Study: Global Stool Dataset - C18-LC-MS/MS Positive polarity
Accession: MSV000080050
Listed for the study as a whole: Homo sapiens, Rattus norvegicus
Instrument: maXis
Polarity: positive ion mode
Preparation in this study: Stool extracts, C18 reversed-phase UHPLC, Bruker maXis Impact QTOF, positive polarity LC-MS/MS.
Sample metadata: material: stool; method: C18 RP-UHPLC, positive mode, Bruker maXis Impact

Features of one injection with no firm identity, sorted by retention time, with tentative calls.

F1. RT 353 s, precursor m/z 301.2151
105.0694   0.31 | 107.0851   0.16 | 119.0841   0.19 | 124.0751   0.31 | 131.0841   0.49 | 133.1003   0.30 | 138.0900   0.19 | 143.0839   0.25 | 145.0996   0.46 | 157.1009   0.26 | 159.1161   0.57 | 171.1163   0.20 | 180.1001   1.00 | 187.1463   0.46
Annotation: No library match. No confident formula. Low-mass fragments fit 171.1163 C13H15+, 159.1161 C12H15+, 157.1009 C12H13+, 133.1003 C10H13+, 107.0851 C8H11+, 105.0694 C8H9+.

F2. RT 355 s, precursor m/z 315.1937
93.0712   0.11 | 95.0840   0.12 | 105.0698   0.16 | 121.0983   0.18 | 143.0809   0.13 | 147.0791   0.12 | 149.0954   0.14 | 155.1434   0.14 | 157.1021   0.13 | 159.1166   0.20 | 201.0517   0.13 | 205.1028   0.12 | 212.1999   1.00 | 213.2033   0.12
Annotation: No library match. No confident formula. Low-mass fragments fit 159.1166 C12H15+, 155.1434 C10H19O+, 105.0698 C8H9+.

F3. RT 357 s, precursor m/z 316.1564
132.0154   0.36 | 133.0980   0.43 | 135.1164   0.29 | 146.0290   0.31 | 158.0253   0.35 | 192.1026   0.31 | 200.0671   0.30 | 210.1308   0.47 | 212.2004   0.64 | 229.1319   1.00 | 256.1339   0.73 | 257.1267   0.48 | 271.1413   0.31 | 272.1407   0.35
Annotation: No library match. No confident formula. Precursor loses C2H4O2 to 256.1339. Low-mass fragments fit 135.1164 C10H15+.

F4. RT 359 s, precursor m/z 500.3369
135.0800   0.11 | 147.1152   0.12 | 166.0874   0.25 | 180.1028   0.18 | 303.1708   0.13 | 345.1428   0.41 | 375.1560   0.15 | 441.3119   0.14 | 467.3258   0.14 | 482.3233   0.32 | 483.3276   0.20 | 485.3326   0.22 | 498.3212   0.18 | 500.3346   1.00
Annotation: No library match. No confident formula.

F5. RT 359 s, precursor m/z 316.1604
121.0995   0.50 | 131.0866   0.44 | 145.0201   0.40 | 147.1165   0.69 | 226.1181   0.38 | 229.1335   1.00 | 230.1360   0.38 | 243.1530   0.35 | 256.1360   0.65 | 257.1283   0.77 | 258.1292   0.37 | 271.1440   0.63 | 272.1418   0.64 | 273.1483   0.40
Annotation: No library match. No confident formula.

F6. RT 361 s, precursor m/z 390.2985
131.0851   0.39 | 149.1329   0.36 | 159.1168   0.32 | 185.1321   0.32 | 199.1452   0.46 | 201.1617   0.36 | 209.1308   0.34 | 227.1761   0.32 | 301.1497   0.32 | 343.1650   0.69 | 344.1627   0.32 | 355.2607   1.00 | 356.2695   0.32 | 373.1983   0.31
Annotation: Ion formula C24H40NO3+; adduct and structure open. A better scan would help confirm this. Some main peaks are unassigned, so the spectrum may be mixed.

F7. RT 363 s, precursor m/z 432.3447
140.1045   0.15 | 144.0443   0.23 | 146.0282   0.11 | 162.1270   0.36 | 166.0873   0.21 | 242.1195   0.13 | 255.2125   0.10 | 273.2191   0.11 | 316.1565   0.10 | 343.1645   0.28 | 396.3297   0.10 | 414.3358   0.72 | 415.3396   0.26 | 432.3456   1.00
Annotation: Ion formula C27H46NO3+; adduct and structure open. A better scan would help confirm this.

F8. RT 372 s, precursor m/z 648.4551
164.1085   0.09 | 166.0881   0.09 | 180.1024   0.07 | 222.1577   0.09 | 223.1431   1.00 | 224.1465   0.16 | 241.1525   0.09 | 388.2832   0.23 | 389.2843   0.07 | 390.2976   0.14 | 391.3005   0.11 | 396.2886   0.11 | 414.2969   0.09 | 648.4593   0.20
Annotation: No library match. No confident formula.
